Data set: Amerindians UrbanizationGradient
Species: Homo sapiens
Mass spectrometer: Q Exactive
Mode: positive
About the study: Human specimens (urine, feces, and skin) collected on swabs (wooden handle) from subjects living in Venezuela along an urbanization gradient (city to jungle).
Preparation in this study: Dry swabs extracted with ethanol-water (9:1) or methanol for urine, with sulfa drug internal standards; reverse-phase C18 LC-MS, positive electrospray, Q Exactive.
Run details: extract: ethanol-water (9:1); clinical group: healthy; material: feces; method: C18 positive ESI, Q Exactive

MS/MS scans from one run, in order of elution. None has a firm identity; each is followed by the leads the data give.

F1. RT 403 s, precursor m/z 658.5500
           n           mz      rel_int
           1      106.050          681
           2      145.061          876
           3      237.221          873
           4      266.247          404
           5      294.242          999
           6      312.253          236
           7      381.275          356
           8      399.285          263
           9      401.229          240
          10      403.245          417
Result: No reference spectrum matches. No confident formula. Small ions: 106.050 C3H8NO3+.

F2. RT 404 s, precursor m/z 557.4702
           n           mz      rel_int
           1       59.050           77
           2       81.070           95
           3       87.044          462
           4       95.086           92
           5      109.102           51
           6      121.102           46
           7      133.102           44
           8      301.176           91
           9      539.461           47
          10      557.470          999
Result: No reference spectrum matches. Tentative formulas, best first: C35H61N2O3+ 0.58; C32H65N2O3S+ 0.35. Top candidate: [M+H]+ of C35H60N2O3. If C35H61N2O3+: fragment formulas: 539.461 C35H59N2O2+, 109.102 C8H13+, 95.086 C7H11+, 87.044 C4H7O2+, 81.070 C6H9+, 59.050 C3H7O+. Losses from the precursor: H2O to 539.461.

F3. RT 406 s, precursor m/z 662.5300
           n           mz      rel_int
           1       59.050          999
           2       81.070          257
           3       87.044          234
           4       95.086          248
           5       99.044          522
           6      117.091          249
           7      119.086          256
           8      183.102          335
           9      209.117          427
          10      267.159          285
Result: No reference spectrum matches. No confident formula. Small ions: 119.086 C9H11+, 95.086 C7H11+, 87.044 C4H7O2+, 81.070 C6H9+, 59.050 C3H7O+.

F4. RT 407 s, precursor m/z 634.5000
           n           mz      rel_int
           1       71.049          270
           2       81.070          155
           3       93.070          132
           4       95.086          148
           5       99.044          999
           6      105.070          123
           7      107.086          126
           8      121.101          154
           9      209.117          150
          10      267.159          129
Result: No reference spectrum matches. Tentative formulas, best first: C38H68NO6+ 0.20. Small ions: 107.086 C8H11+, 105.070 C8H9+, 95.086 C7H11+, 93.070 C7H9+, 81.070 C6H9+, 71.049 C4H7O+.

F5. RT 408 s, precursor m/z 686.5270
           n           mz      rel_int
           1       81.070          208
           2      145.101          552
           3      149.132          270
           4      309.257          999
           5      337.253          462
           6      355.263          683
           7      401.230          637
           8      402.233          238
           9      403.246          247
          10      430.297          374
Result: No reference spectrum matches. No confident formula. Small ions: 149.132 C11H17+, 81.070 C6H9+.

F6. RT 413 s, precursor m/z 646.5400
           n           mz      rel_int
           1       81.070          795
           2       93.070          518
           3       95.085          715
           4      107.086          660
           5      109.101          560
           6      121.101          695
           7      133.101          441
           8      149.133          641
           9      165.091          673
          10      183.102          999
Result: Tentative composition C40H72NO5+.
Fragment ions: m/z 81.070 C6H9+; m/z 93.070 C7H9+; m/z 95.085 C7H11+; m/z 107.086 C8H11+; m/z 109.101 C8H13+; m/z 149.133 C11H17+; m/z 165.091 C10H13O2+; m/z 183.102 C10H15O3+

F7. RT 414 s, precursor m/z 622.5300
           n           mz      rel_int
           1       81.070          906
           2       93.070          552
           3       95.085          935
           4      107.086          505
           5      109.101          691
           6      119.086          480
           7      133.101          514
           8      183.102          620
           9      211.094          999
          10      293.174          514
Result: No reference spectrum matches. No confident formula. Small ions: 119.086 C9H11+, 109.101 C8H13+, 107.086 C8H11+, 95.085 C7H11+, 93.070 C7H9+, 81.070 C6H9+.

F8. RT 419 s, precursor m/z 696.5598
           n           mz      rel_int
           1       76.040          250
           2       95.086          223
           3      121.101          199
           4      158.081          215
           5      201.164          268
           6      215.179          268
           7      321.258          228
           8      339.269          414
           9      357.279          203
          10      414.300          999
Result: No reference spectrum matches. Tentative formulas, best first: C44H74NO5+ 0.13. Small ions: 95.086 C7H11+, 76.040 C2H6NO2+.

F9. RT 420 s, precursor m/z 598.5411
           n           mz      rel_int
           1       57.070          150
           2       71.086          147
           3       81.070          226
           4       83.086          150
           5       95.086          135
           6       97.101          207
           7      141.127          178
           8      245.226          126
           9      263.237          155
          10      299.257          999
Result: Likely formula C36H68O5 ([M+NH4]+, ion C36H72NO5+).
Fragment ions: m/z 57.070 C4H9+; m/z 71.086 C5H11+; m/z 81.070 C6H9+; m/z 83.086 C6H11+; m/z 95.086 C7H11+; m/z 97.101 C7H13+; m/z 141.127 C9H17O+; m/z 245.226 C18H29+; m/z 263.237 C18H31O+; m/z 299.257 C18H35O3+

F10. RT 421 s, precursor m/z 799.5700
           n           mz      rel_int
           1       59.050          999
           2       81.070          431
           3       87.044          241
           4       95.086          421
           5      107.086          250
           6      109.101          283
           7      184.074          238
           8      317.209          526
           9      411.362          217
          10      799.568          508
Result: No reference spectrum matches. No confident formula. Small ions: 109.101 C8H13+, 107.086 C8H11+, 95.086 C7H11+, 87.044 C4H7O2+, 81.070 C6H9+, 59.050 C3H7O+.

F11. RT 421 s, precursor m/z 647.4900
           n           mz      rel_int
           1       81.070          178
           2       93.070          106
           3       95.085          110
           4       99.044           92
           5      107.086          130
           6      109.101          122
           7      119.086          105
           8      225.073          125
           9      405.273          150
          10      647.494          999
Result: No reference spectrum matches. No confident formula. Small ions: 119.086 C9H11+, 109.101 C8H13+, 107.086 C8H11+, 95.085 C7H11+, 93.070 C7H9+, 81.070 C6H9+.

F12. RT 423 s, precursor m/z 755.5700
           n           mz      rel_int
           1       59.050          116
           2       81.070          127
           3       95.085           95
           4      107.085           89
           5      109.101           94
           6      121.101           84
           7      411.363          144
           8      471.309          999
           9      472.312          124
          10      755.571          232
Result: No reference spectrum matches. Tentative formulas, best first: C42H80N2O7P+ 0.22. Small ions: 109.101 C8H13+, 107.085 C8H11+, 95.085 C7H11+, 81.070 C6H9+, 59.050 C3H7O+.

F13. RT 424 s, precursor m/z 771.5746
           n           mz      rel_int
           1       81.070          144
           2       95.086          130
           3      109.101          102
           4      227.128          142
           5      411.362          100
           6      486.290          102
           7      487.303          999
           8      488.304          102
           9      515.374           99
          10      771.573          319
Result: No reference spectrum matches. No confident formula. Small ions: 109.101 C8H13+, 95.086 C7H11+, 81.070 C6H9+.

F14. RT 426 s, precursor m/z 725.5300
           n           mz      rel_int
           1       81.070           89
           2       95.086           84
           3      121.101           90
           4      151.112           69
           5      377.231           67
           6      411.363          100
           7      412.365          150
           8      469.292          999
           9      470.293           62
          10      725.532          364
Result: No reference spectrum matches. Tentative formulas, best first: C40H73N2O9+ 0.10. Small ions: 95.086 C7H11+, 81.070 C6H9+.

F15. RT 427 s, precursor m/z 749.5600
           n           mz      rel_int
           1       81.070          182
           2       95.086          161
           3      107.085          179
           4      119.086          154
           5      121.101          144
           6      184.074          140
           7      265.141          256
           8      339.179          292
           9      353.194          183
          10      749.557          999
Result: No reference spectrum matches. No confident formula. Small ions: 119.086 C9H11+, 107.085 C8H11+, 95.086 C7H11+, 81.070 C6H9+.

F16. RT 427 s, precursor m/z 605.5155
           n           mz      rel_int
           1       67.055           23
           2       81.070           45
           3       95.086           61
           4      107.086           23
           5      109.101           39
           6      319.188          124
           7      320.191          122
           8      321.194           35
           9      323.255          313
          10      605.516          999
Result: Tentative composition C38H69O5+. This ion alone may not settle the call.

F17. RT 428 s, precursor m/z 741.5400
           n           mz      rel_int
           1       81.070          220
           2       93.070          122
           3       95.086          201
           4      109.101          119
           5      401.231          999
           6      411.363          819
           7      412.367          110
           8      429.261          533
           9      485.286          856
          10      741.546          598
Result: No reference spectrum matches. No confident formula. Small ions: 109.101 C8H13+, 95.086 C7H11+, 93.070 C7H9+, 81.070 C6H9+.

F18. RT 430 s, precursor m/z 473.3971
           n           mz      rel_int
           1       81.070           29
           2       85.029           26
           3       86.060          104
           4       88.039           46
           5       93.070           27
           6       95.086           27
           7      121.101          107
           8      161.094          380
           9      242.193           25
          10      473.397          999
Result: Tentative composition C29H54NaO3+. This ion alone may not settle the call.
Fragment ions: m/z 81.070 C6H9+; m/z 85.029 C4H5O2+; m/z 93.070 C7H9+; m/z 95.086 C7H11+; m/z 161.094 C9H14NaO+; m/z 473.397 precursor

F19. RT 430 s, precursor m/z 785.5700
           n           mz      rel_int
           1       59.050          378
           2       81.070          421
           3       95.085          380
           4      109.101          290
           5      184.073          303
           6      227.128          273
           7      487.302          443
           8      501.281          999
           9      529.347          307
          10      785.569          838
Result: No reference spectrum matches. No confident formula. Small ions: 109.101 C8H13+, 95.085 C7H11+, 81.070 C6H9+, 59.050 C3H7O+.

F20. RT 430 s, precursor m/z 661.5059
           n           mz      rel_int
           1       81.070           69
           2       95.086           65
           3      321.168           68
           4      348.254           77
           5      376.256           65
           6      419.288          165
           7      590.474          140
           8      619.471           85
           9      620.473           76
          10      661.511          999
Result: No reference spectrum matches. No confident formula. Small ions: 95.086 C7H11+, 81.070 C6H9+.

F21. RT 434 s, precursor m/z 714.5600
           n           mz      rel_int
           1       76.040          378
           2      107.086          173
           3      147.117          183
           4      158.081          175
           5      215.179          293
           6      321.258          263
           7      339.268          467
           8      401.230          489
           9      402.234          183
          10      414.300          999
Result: Likely formula C44H75NO6 ([M+H]+, ion C44H76NO6+).
Fragment ions: m/z 76.040 C2H6NO2+; m/z 107.086 C8H11+; m/z 158.081 C7H12NO3+; m/z 215.179 C16H23+; m/z 321.258 C24H33+; m/z 339.268 C24H35O+; m/z 414.300 C26H40NO3+
Candidates for C44H75NO6 [M+H]+, with the chance of each: CCCCCCCCC=CCCCCCCCC(=O)OC1CCC2(C)C(CCC3C2CC(O)C2(C)C(C(C)CCC(=O)NCC(=O)O)CCC32)C1 (in silico), p=0.10; CCCCCCCCC=CCCCCCCCC(=O)OC1CC2C(CCC3CC(O)CCC32C)C2CCC(C(C)CCC(=O)NCC(=O)O)C12C (in silico), p=0.03; none of these, p=0.87

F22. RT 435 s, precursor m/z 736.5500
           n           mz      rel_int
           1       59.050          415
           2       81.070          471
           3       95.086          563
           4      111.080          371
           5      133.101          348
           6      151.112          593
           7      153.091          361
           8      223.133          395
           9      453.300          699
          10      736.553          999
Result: Likely formula C44H75NO6 ([M+Na]+, ion C44H75NNaO6+). Class: Steroids and steroid derivatives. This ion alone may not settle the call.
Fragment ions: m/z 59.050 C3H7O+; m/z 81.070 C6H9+; m/z 95.086 C7H11+; m/z 111.080 C7H11O+; m/z 151.112 C10H15O+; m/z 153.091 C9H13O2+; m/z 223.133 C13H19O3+; m/z 736.553 precursor

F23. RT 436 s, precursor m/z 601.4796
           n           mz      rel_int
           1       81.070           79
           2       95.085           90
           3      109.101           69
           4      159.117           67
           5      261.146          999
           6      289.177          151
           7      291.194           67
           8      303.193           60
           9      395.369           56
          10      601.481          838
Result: Tentative composition C36H66NaO5+. This ion alone may not settle the call.
Fragment ions: m/z 81.070 C6H9+; m/z 95.085 C7H11+; m/z 109.101 C8H13+; m/z 159.117 C12H15+; m/z 261.146 C14H22NaO3+; m/z 289.177 C16H26NaO3+; m/z 291.194 C16H28NaO3+; m/z 303.193 C17H28NaO3+; m/z 601.481 precursor

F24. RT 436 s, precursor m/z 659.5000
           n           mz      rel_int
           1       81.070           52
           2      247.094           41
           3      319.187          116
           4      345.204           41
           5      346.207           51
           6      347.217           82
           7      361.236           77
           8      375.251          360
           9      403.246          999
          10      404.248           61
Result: Tentative composition C42H68NaO4+. Some main peaks are unassigned, so the spectrum may be mixed.

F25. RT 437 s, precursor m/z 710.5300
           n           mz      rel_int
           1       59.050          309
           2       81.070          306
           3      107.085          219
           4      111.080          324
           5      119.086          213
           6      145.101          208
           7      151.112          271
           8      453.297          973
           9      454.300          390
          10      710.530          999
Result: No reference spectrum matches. Tentative formulas, best first: C37H77NO9P+ 0.16. Small ions: 151.112 C10H15O+, 119.086 C9H11+, 107.085 C8H11+, 81.070 C6H9+, 59.050 C3H7O+.

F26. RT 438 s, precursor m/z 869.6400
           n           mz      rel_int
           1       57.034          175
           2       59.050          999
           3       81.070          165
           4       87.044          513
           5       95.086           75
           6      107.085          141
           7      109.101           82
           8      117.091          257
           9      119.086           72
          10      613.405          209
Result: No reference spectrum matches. No confident formula. Small ions: 119.086 C9H11+, 109.101 C8H13+, 107.085 C8H11+, 95.086 C7H11+, 87.044 C4H7O2+, 81.070 C6H9+, 59.050 C3H7O+, 57.034 C3H5O+.

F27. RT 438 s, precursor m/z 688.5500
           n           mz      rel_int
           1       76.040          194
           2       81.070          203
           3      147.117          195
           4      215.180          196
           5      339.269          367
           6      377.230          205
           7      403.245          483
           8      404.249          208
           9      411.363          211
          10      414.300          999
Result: Tentative composition C42H74NO6+.
Fragment ions: m/z 76.040 C2H6NO2+; m/z 81.070 C6H9+; m/z 215.180 C16H23+; m/z 339.269 C24H35O+; m/z 377.230 C22H33O5+; m/z 403.245 C24H35O5+; m/z 411.363 C29H47O+; m/z 414.300 C26H40NO3+

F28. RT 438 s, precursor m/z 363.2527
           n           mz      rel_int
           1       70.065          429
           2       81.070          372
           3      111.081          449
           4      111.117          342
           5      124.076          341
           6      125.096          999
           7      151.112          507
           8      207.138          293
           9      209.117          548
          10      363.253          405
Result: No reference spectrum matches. No confident formula. Small ions: 111.117 C8H15+, 81.070 C6H9+, 70.065 C4H8N+.

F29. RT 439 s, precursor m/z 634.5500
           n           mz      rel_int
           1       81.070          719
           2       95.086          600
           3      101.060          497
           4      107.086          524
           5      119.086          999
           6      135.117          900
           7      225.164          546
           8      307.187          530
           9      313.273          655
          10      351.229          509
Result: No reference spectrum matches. Tentative formulas, best first: C38H72N3O4+ 0.09. Small ions: 119.086 C9H11+, 107.086 C8H11+, 95.086 C7H11+, 81.070 C6H9+.

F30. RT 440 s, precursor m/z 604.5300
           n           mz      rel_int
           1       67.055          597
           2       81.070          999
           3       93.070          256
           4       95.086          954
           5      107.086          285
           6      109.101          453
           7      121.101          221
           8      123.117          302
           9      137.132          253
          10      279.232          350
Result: Likely formula C38H66O4 ([M+NH4]+, ion C38H70NO4+).
Fragment ions: m/z 67.055 C5H7+; m/z 81.070 C6H9+; m/z 93.070 C7H9+; m/z 95.086 C7H11+; m/z 107.086 C8H11+; m/z 109.101 C8H13+; m/z 123.117 C9H15+; m/z 137.132 C10H17+; m/z 279.232 C18H31O2+
